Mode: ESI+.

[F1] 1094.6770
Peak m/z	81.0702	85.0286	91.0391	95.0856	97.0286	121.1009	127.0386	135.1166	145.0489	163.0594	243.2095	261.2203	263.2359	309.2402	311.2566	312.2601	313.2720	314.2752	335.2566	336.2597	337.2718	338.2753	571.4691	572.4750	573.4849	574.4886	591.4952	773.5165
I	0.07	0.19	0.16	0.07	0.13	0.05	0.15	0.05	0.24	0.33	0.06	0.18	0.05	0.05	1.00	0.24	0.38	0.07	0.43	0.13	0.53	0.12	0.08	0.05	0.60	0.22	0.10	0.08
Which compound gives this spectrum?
Fragments with one fitting formula: 135.1166 C10H15+, 97.0286 C5H5O2+, 95.0856 C7H11+, 91.0391 C3H7O3+, 85.0286 C4H5O2+, 81.0702 C6H9+. No formula scored well. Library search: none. Retention time: 18.5 min.

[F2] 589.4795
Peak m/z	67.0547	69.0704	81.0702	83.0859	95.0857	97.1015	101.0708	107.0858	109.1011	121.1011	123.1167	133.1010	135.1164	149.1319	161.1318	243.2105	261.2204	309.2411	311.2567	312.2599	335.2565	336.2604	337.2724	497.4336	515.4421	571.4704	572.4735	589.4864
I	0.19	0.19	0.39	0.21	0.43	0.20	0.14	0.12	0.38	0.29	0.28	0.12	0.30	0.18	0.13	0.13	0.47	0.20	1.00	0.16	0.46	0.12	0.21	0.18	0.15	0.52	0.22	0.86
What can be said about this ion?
Fragments with one fitting formula: 133.1010 C10H13+, 123.1167 C9H15+, 121.1011 C9H13+, 109.1011 C8H13+, 107.0858 C8H11+, 101.0708 C4H9N2O+, 97.1015 C7H13+, 95.0857 C7H11+, 83.0859 C6H11+, 81.0702 C6H9+, 69.0704 C5H9+, 67.0547 C5H7+. No formula scored well. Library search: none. Retention time: 18.5 min.

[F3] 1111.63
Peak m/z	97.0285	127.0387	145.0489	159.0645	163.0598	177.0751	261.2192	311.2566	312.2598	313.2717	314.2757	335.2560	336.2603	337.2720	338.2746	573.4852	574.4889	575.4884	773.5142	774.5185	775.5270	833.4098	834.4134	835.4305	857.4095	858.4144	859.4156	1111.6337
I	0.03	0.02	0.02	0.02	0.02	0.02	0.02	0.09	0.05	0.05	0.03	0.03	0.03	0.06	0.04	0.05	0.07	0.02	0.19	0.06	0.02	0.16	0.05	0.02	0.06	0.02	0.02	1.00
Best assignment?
No formula scored well. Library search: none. Retention time: 18.5 min.

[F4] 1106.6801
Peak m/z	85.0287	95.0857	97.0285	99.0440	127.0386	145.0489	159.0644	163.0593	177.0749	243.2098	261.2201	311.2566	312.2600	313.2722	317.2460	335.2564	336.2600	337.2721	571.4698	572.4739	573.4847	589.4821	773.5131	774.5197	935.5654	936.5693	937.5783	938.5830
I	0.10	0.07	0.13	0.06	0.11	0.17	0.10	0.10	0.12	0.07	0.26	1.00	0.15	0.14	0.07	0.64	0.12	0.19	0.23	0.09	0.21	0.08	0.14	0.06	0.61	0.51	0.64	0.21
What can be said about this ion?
Fragments with one fitting formula: 97.0285 C5H5O2+, 95.0857 C7H11+, 85.0287 C4H5O2+. No formula scored well. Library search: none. Retention time: 18.6 min.

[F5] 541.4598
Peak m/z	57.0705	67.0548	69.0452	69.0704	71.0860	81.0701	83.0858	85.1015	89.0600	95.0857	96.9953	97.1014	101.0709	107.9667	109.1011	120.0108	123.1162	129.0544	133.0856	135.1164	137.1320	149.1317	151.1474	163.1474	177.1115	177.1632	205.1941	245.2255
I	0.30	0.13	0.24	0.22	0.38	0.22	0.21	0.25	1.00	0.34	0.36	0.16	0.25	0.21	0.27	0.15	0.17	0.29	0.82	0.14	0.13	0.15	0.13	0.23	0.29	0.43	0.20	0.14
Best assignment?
Fragments with one fitting formula: 109.1011 C8H13+, 101.0709 C4H9N2O+, 97.1014 C7H13+, 95.0857 C7H11+, 89.0600 C4H9O2+, 85.1015 C6H13+, 83.0858 C6H11+, 81.0701 C6H9+, 71.0860 C5H11+, 69.0704 C5H9+, 69.0452 C3H5N2+, 67.0548 C5H7+, 57.0705 C4H9+. Commonly read as 89.0600 (polyethylene glycol unit), though other structures fit. No formula scored well. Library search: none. Retention time: 18.6 min.

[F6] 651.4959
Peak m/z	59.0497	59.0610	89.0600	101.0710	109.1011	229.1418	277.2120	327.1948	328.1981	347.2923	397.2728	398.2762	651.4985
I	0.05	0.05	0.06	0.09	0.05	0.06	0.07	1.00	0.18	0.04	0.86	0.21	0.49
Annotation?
Fragments with one fitting formula: 109.1011 C8H13+, 101.0710 C4H9N2O+, 89.0600 C4H9O2+, 59.0610 C2H7N2+, 59.0497 C3H7O+. No formula scored well. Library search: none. Retention time: 18.6 min.

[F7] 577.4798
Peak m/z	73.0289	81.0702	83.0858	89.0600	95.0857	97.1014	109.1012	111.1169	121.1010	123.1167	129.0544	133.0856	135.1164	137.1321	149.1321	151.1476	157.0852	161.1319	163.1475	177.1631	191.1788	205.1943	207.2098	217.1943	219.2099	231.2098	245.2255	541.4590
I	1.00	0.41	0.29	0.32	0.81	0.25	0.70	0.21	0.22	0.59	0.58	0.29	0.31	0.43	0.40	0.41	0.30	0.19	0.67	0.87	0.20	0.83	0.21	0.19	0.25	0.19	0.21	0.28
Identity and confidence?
Fragments with one fitting formula: 137.1321 C10H17+, 123.1167 C9H15+, 121.1010 C9H13+, 111.1169 C8H15+, 109.1012 C8H13+, 97.1014 C7H13+, 95.0857 C7H11+, 89.0600 C4H9O2+, 83.0858 C6H11+, 81.0702 C6H9+, 73.0289 C3H5O2+. Commonly read as 89.0600 (polyethylene glycol unit), though other structures fit. No formula scored well. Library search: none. Retention time: 18.6 min.

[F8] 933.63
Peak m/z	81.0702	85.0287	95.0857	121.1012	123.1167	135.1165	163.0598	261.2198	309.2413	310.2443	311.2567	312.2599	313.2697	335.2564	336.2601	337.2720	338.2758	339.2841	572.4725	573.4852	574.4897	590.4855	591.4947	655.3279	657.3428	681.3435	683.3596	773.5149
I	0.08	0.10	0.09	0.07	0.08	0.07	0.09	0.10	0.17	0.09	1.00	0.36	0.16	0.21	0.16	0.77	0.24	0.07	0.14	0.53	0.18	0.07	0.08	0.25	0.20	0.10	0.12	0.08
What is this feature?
Fragments with one fitting formula: 135.1165 C10H15+, 123.1167 C9H15+, 121.1012 C9H13+, 95.0857 C7H11+, 85.0287 C4H5O2+, 81.0702 C6H9+. No formula scored well. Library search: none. Retention time: 18.6 min.

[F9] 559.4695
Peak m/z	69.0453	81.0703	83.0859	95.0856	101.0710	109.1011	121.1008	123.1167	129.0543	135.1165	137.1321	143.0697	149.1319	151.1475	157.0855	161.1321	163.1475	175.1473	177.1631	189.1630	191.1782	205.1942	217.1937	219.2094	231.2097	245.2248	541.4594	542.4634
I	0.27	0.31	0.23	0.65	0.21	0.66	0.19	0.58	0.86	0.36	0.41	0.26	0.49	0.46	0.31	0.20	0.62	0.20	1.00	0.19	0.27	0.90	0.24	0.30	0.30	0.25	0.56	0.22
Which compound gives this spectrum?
Fragments with one fitting formula: 137.1321 C10H17+, 135.1165 C10H15+, 123.1167 C9H15+, 121.1008 C9H13+, 109.1011 C8H13+, 101.0710 C4H9N2O+, 95.0856 C7H11+, 83.0859 C6H11+, 81.0703 C6H9+, 69.0453 C3H5N2+. No formula scored well. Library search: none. Retention time: 18.6 min.

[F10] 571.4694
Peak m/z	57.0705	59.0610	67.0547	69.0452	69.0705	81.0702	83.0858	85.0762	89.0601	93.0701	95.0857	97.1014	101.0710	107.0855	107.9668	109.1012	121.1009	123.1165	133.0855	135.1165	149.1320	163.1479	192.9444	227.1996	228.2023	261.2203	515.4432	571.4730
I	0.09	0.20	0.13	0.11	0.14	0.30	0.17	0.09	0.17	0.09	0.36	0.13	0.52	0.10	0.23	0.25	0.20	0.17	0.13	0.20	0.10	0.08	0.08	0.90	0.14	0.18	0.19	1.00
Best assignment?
Fragments with one fitting formula: 163.1479 C12H19+, 135.1165 C10H15+, 123.1165 C9H15+, 121.1009 C9H13+, 109.1012 C8H13+, 107.0855 C8H11+, 101.0710 C4H9N2O+, 97.1014 C7H13+, 95.0857 C7H11+, 93.0701 C7H9+, 89.0601 C4H9O2+, 85.0762 C4H9N2+, 83.0858 C6H11+, 81.0702 C6H9+, 69.0705 C5H9+, 69.0452 C3H5N2+, 67.0547 C5H7+, 59.0610 C2H7N2+, 57.0705 C4H9+. Commonly read as 89.0601 (polyethylene glycol unit), though other structures fit. No formula scored well. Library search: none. Retention time: 18.6 min.

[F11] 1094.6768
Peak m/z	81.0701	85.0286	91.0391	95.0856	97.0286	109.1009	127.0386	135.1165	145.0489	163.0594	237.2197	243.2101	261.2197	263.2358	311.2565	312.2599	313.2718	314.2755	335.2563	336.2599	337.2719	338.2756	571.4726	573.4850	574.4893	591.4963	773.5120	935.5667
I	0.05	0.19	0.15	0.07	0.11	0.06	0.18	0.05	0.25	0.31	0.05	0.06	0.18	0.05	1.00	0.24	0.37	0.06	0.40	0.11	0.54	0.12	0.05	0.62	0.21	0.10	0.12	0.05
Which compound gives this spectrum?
Fragments with one fitting formula: 109.1009 C8H13+, 97.0286 C5H5O2+, 95.0856 C7H11+, 91.0391 C3H7O3+, 85.0286 C4H5O2+, 81.0701 C6H9+. No formula scored well. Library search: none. Retention time: 18.6 min.

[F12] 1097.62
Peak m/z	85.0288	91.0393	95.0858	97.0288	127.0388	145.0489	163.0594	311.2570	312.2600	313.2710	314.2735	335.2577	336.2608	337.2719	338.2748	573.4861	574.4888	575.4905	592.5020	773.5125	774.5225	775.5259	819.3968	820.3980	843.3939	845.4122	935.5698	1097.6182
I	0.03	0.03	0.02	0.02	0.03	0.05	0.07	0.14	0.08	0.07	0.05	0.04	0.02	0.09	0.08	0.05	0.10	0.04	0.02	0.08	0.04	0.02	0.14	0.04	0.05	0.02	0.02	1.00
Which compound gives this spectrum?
Fragments with one fitting formula: 97.0288 C5H5O2+, 95.0858 C7H11+, 91.0393 C3H7O3+, 85.0288 C4H5O2+. No formula scored well. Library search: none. Retention time: 18.6 min.

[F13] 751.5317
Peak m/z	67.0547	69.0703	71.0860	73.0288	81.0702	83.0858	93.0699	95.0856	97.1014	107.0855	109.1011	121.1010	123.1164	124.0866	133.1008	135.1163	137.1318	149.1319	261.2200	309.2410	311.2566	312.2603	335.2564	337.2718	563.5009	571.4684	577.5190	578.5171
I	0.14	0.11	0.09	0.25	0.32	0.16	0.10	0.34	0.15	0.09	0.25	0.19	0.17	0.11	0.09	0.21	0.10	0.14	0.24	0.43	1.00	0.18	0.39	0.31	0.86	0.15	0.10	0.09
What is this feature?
Fragments with one fitting formula: 124.0866 C6H10N3+, 123.1164 C9H15+, 121.1010 C9H13+, 109.1011 C8H13+, 107.0855 C8H11+, 97.1014 C7H13+, 95.0856 C7H11+, 93.0699 C7H9+, 83.0858 C6H11+, 81.0702 C6H9+, 73.0288 C3H5O2+, 71.0860 C5H11+, 69.0703 C5H9+, 67.0547 C5H7+. No formula scored well. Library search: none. Retention time: 18.6 min.

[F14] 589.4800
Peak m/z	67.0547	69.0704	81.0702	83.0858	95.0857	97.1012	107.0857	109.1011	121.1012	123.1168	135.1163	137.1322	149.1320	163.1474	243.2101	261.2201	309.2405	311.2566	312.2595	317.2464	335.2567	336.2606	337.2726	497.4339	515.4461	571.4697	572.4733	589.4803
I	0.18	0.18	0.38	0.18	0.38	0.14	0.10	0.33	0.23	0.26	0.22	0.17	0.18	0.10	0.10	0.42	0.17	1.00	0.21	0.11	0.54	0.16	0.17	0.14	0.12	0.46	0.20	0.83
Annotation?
Fragments with one fitting formula: 137.1322 C10H17+, 123.1168 C9H15+, 121.1012 C9H13+, 109.1011 C8H13+, 107.0857 C8H11+, 97.1012 C7H13+, 95.0857 C7H11+, 83.0858 C6H11+, 81.0702 C6H9+, 69.0704 C5H9+, 67.0547 C5H7+. No formula scored well. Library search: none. Retention time: 18.7 min.

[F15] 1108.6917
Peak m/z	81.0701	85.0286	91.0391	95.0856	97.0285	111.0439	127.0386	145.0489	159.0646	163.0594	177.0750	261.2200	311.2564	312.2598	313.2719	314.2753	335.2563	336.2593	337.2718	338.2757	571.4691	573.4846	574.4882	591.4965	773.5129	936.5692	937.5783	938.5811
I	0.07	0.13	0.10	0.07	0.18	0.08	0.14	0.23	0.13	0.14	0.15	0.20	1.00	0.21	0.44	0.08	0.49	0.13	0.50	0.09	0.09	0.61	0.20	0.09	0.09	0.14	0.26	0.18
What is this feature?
Fragments with one fitting formula: 97.0285 C5H5O2+, 95.0856 C7H11+, 91.0391 C3H7O3+, 85.0286 C4H5O2+, 81.0701 C6H9+. No formula scored well. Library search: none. Retention time: 18.7 min.

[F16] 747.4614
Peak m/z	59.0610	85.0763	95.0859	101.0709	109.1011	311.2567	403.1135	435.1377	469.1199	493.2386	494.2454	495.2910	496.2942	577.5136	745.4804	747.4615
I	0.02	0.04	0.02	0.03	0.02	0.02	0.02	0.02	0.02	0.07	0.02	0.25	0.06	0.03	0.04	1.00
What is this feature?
Fragments with one fitting formula: 109.1011 C8H13+, 101.0709 C4H9N2O+, 95.0859 C7H11+, 85.0763 C4H9N2+, 59.0610 C2H7N2+. No formula scored well. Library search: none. Retention time: 18.7 min.

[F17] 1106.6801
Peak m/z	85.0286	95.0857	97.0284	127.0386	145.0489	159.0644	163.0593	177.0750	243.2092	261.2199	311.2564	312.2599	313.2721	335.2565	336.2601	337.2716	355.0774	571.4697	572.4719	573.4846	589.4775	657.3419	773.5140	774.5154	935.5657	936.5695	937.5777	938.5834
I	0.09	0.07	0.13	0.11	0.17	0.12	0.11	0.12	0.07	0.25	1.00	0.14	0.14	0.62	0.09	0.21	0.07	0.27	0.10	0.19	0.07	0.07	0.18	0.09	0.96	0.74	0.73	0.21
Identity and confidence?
Fragments with one fitting formula: 95.0857 C7H11+, 85.0286 C4H5O2+. No formula scored well. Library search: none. Retention time: 18.7 min.

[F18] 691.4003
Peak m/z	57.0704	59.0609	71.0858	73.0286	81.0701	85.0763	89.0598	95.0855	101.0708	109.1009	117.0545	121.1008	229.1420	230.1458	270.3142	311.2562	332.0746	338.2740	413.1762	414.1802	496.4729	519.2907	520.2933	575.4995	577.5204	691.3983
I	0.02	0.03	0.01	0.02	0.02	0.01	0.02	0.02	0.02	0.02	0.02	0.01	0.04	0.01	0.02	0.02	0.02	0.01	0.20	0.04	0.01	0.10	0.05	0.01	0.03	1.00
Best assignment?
Fragments with one fitting formula: 121.1008 C9H13+, 117.0545 C5H9O3+, 109.1009 C8H13+, 101.0708 C4H9N2O+, 95.0855 C7H11+, 89.0598 C4H9O2+, 85.0763 C4H9N2+, 81.0701 C6H9+, 73.0286 C3H5O2+, 71.0858 C5H11+, 59.0609 C2H7N2+, 57.0704 C4H9+. No formula scored well. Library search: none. Retention time: 18.7 min.

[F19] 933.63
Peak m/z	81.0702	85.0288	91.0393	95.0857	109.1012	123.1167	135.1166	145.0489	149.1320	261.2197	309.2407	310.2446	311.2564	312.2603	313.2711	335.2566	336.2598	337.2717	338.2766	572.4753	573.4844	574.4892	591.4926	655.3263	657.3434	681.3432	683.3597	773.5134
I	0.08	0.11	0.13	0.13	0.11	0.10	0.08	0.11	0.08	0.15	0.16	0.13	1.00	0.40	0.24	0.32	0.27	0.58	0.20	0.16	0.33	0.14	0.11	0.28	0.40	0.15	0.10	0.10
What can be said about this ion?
Fragments with one fitting formula: 135.1166 C10H15+, 123.1167 C9H15+, 109.1012 C8H13+, 95.0857 C7H11+, 91.0393 C3H7O3+, 85.0288 C4H5O2+, 81.0702 C6H9+. No formula scored well. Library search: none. Retention time: 18.7 min.

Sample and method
Organism or sample type: Nostoc punctiforme
MS platform: Q Exactive
Preparation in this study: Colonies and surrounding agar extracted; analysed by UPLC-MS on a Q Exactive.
Strain: ATCC 29133 (PCC 73102)
Genotype: wild type
Extract: agar surrounding colonies
Dataset: Nostoc punctiforme ATCC 29133
